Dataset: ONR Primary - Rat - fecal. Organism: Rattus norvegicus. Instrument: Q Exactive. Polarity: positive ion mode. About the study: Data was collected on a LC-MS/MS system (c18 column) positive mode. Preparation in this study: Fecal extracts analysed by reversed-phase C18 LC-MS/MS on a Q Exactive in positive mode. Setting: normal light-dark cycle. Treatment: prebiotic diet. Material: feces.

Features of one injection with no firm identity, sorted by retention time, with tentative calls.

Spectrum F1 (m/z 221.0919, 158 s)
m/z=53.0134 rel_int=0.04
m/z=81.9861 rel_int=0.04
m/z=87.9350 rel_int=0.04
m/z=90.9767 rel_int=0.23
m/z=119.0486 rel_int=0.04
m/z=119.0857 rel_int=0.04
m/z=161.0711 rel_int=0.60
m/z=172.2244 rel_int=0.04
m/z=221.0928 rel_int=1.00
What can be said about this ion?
Ion formula probably C11H13N2O3+.
Peaks:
- 53.0134 = C2HN2+ (loss of C9H12O3)
- 119.0486 = C8H7O+ (loss of C3H6N2O2)
- 119.0857 = C9H11+ (loss of C2H2N2O3)
- 161.0711 = C9H9N2O+ (loss of C2H4O2)
- 221.0928 = precursor

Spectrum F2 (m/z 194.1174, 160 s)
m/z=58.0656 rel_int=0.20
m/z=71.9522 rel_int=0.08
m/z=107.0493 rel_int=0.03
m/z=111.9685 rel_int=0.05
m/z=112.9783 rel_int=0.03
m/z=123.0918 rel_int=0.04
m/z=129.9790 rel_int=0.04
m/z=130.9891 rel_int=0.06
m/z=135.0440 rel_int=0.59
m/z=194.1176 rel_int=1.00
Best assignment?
[M]+ of C11H16NO2; a weak lead is (4-carboxyphenyl)methyl-trimethylazanium, C[N+](C)(C)Cc1ccc(C(=O)O)cc1 or something close to it.
Peaks:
- 58.0656 = C3H8N+ (loss of C8H8O2)
- 107.0493 = C7H7O+ (loss of C4H9NO)
- 135.0440 = C8H7O2+ (loss of C3H9N)
- 194.1176 = precursor
Chance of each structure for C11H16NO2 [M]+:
- 30% (4-carboxyphenyl)methyl-trimethylazanium, C[N+](C)(C)Cc1ccc(C(=O)O)cc1
- 3% (3-carboxyphenyl)methyl-trimethylazanium, C[N+](C)(C)Cc1cccc(C(=O)O)c1
- 67% something else

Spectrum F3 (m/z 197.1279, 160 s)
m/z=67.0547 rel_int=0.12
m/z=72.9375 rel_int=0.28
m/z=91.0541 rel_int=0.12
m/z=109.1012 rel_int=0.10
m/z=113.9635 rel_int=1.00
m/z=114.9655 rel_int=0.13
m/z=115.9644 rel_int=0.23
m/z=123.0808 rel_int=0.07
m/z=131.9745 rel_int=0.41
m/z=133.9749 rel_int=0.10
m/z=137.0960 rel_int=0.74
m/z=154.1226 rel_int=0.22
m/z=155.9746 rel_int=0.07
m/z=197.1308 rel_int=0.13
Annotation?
Composition C10H17N2O2+; not identified further. Much of the strong signal is not assigned to this ion.
